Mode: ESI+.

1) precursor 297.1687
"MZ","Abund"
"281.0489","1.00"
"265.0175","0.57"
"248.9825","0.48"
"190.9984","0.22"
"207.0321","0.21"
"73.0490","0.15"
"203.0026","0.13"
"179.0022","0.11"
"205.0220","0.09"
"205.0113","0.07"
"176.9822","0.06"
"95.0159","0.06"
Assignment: Reads as siloxane background ion. Eluted at 1197 s.

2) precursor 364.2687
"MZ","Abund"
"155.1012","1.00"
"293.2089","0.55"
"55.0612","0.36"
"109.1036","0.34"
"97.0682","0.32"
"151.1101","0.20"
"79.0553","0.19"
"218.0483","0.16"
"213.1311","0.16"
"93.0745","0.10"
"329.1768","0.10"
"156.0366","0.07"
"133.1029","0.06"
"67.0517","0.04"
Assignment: Tentative composition C18H38NO6+. Much of the strong signal is not assigned to this ion. Eluted at 1190 s.

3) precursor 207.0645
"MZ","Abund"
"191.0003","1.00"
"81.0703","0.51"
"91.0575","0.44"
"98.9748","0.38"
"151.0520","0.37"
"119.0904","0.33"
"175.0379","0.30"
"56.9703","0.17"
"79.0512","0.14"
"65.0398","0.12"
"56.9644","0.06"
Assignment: Tentative composition C11H11O4+. This spectrum alone may not be enough to confirm it. Eluted at 1190 s.

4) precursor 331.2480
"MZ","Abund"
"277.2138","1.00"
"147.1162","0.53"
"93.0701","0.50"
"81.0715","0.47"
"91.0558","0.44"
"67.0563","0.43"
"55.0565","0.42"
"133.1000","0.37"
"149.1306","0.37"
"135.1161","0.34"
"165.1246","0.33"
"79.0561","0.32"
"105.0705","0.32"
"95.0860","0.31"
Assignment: Fragments with one fitting formula: 105.0705 C8H9+, 95.0860 C7H11+, 93.0701 C7H9+. Eluted at 1199 s.

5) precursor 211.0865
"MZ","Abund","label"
"169.0759","1.00","C11H9N2+"
"193.0726","0.69",""
"167.0614","0.46","C11H7N2+"
"153.0646","0.37",""
"115.0536","0.37","C9H7+"
"140.0457","0.24",""
"168.0719","0.19",""
"166.0531","0.15","C11H6N2+•"
"169.0683","0.13",""
"154.0755","0.11",""
"84.9610","0.11",""
"138.1252","0.10",""
"70.0668","0.08",""
"192.0625","0.08",""
Assignment: Tentative composition C13H11N2O+. This spectrum alone may not be enough to confirm it. Eluted at 1212 s.
Structure candidates for C13H10N2O [M+H]+, most likely first: 1-acetyl beta carboline, CC(=O)c1nccc2c1[nH]c1ccccc12 0.30; other 0.70

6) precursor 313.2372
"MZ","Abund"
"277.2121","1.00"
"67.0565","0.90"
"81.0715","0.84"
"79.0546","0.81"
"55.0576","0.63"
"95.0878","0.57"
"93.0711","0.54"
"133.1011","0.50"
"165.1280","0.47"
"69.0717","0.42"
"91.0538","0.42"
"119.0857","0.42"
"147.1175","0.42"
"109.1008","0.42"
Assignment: The ion is C18H33O4+. This ion alone may not settle the call. Eluted at 1221 s.

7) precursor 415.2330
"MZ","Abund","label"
"369.1917","1.00","C20H25N4O3+"
"312.1721","0.28","C18H22N3O2+"
"333.1733","0.26",""
"281.1051","0.19","C17H15NO3+•"
"330.1801","0.14","C18H24N3O3+"
"223.0967","0.09",""
"247.1443","0.08","C14H19N2O2+"
"171.1517","0.08",""
"221.0855","0.06",""
"58.0675","0.06",""
"263.0918","0.05",""
"256.1693","0.05","C17H22NO+"
Assignment: Tentative composition C22H31N4O4+. Eluted at 1197 s.

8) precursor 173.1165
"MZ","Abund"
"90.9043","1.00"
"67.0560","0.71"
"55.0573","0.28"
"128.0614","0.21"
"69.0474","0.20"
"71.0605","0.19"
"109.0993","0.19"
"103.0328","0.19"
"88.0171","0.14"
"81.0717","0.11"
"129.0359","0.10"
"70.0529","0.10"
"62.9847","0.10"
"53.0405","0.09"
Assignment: Tentative composition C9H17O3+. This spectrum alone may not be enough to confirm it. Much of the strong signal is not assigned to this ion. Eluted at 1227 s.

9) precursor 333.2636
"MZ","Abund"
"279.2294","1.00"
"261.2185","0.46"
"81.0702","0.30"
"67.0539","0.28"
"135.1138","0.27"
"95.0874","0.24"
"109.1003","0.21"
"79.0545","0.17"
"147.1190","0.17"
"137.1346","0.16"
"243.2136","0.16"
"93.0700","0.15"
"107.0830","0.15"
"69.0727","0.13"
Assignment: Fragments with one fitting formula: 93.0700 C7H9+, 81.0702 C6H9+, 79.0545 C6H7+, 67.0539 C5H7+. Eluted at 1189 s.

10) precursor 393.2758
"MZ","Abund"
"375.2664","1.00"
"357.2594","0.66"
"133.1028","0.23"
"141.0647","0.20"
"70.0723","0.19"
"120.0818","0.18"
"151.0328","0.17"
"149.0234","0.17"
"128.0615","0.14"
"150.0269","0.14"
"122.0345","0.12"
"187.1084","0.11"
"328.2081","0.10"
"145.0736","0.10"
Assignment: Precursor loses H2O to 375.2664. Fragments with one fitting formula: 122.0345 C5H4N3O+, 120.0818 C8H10N+. Eluted at 1189 s.

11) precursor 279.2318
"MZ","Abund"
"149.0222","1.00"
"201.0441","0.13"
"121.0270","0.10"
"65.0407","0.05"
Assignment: Tentative composition C18H31O2+. This spectrum alone may not be enough to confirm it. Much of the strong signal is not assigned to this ion. Eluted at 1189 s.

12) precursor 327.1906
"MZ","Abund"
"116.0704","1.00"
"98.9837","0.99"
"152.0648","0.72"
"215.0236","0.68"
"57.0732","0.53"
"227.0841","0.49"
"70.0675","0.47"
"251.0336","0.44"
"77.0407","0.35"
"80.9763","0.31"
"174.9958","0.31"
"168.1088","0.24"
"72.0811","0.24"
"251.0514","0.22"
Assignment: Tentative composition C16H27N2O5+. This spectrum alone may not be enough to confirm it. Much of the strong signal is not assigned to this ion. Eluted at 1205 s.

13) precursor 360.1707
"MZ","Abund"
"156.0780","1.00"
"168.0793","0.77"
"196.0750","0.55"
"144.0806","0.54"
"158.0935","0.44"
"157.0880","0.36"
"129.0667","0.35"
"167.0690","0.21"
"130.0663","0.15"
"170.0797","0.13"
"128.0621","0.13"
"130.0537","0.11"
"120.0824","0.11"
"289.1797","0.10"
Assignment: Fragments with one fitting formula: 144.0806 C10H10N+, 130.0663 C9H8N+. Eluted at 1211 s.

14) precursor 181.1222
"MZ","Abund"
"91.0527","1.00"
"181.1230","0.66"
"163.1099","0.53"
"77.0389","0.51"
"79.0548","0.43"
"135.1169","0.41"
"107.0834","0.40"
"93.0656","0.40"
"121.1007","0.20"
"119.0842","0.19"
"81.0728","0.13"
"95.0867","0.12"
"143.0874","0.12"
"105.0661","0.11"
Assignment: C11H17O2+; most likely C11H16O2 as [M+H]+. No structure assigned. Eluted at 1188 s.

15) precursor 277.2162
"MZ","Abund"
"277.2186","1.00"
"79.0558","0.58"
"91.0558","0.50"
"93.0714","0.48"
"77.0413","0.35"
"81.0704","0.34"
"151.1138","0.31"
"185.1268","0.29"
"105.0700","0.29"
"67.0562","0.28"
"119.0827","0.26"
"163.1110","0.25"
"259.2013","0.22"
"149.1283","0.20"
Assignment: The ion is C18H29O2+. A better scan would help confirm this. Much of the strong signal is not assigned to this ion. Eluted at 1221 s.

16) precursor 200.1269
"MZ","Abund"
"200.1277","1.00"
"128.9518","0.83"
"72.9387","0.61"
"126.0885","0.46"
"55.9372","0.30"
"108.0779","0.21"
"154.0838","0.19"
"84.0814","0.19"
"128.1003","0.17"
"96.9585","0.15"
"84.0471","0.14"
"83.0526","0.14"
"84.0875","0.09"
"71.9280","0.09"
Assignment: Tentative composition C10H18NO3+. A better scan would help confirm this. Much of the strong signal is not assigned to this ion. Eluted at 1233 s.

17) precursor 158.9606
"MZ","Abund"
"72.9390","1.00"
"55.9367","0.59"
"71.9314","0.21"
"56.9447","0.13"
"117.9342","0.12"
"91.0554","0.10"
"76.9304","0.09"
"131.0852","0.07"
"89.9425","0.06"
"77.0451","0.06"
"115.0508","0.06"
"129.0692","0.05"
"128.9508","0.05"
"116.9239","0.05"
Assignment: Reads as inorganic or metal-containing ion. Eluted at 1232 s.

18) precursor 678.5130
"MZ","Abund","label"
"348.2733","1.00","C18H38NO5+"
"295.2245","0.96",""
"195.1387","0.86","C12H19O2+"
"213.1483","0.74","C12H21O3+"
"277.2163","0.50","C18H29O2+"
"173.1164","0.36","C9H17O3+"
"155.1056","0.35",""
"313.2396","0.21","C18H33O4+"
"171.0983","0.13",""
"149.1307","0.11",""
"177.1285","0.07","C12H17O+"
"330.2544","0.06",""
"159.1175","0.05","C12H15+"
"147.1154","0.05",""
Assignment: Tentative composition C36H72NO10+. A better scan would help confirm this. Eluted at 1223 s.

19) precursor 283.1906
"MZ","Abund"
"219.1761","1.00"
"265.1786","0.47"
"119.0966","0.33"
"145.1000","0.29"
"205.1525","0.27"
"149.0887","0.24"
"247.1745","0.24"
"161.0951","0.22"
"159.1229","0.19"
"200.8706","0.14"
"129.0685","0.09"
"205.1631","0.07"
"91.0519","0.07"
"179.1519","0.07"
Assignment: Tentative composition C16H27O4+. This spectrum alone may not be enough to confirm it. Eluted at 1233 s.

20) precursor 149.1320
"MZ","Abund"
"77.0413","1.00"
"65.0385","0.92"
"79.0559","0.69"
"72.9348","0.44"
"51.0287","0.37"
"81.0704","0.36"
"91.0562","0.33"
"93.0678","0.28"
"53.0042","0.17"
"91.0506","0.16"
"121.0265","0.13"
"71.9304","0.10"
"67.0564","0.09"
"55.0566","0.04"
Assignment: Tentative composition C11H17+. This spectrum alone may not be enough to confirm it. Much of the strong signal is not assigned to this ion. Eluted at 1224 s.

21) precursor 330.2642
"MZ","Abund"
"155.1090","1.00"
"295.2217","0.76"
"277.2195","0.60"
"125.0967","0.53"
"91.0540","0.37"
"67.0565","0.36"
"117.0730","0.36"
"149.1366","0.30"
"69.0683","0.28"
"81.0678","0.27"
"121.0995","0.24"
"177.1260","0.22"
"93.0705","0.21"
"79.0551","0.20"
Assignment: C18H36NO4+; most likely C18H32O4 as [M+NH4]+. No structure assigned. Much of the strong signal is not assigned to this ion. Eluted at 1227 s.

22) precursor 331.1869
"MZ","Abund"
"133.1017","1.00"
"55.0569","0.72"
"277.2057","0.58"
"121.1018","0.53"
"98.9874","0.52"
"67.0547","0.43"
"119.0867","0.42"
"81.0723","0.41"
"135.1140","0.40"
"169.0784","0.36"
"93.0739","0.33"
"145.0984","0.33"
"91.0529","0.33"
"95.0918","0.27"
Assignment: Fragments with one fitting formula: 133.1017 C10H13+, 121.1018 C9H13+, 119.0867 C9H11+, 67.0547 C5H7+. Eluted at 1204 s.

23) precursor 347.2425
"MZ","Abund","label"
"155.1077","1.00","C9H15O2+"
"139.1112","0.67","C9H15O+"
"121.1087","0.39",""
"67.0569","0.37",""
"282.2358","0.33",""
"275.2007","0.32","C18H27O2+"
"131.0865","0.27","C10H11+"
"293.2087","0.27",""
"105.0730","0.24",""
"236.1713","0.24",""
"183.1213","0.21",""
"181.1215","0.21","C11H17O2+"
"55.0552","0.20","C4H7+"
"163.1145","0.20",""
Assignment: Tentative composition C18H35O6+. Eluted at 1189 s.
Structure candidates for C18H34O6 [M+H]+, most likely first: Phloionic acid, O=C(O)CCCCCCCC(O)C(O)CCCCCCCC(=O)O 0.13; CCCCCC(O)C(O)C1OC1C(O)CCCCCCCC(=O)O 0.08; other 0.79

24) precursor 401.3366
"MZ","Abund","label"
"401.3381","1.00","precursor"
"366.2985","0.41","C22H40NO3+"
"383.3268","0.35","C22H43N2O3+"
"348.2881","0.19","C22H38NO2+"
"384.3074","0.13",""
"365.3159","0.13","C22H41N2O2+"
"72.0822","0.11",""
"267.2247","0.04",""
"242.1711","0.04",""
"259.1982","0.04",""
"95.0857","0.03","C7H11+"
"267.2400","0.03",""
"365.3424","0.02",""
"109.0979","0.02",""
Assignment: Tentative composition C22H45N2O4+. Eluted at 1201 s.

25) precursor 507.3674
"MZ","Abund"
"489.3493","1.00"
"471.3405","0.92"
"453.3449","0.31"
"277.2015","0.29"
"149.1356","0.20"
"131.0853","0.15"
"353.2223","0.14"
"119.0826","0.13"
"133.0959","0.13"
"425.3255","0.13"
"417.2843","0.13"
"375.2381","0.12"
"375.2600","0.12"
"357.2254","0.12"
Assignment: Fragments with one fitting formula: 131.0853 C10H11+. Eluted at 1223 s.

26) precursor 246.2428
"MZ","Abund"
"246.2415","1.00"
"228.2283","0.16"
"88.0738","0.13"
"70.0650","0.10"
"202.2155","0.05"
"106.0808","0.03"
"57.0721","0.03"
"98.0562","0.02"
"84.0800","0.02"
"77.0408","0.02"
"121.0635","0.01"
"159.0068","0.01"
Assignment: Tentative composition C14H32NO2+. This spectrum alone may not be enough to confirm it. Eluted at 1219 s.

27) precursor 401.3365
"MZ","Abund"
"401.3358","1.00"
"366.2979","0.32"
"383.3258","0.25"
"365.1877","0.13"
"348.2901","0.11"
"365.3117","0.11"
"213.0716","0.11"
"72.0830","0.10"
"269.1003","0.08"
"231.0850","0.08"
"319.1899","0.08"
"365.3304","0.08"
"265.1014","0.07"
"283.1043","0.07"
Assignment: Tentative composition C22H45N2O4+. Eluted at 1225 s.

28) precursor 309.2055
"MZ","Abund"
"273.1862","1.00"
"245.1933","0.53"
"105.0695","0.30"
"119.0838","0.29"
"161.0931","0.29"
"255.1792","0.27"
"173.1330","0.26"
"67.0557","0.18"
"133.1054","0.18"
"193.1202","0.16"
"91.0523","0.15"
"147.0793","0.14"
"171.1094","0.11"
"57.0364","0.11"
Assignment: C18H29O4+; most likely C18H28O4 as [M+H]+. No structure assigned. Much of the strong signal is not assigned to this ion. Eluted at 1204 s.

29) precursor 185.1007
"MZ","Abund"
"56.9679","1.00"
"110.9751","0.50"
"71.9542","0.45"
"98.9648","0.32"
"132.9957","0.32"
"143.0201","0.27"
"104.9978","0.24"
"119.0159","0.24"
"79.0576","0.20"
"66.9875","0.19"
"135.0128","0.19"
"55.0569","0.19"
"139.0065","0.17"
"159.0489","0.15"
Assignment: No annotation. Eluted at 1233 s.

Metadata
Source given for the study: vinegar
Instrument: Agilent 5977B,  TripleTOF5600
Material: commercial vinegar
Dataset: Comprehensive Metabolomic Comparison of Five Cereal Vinegars Using Non-Targeted and Chemical Isotope Labeling LC-MS Analysis
Keywords: GC-MS, LC-MS
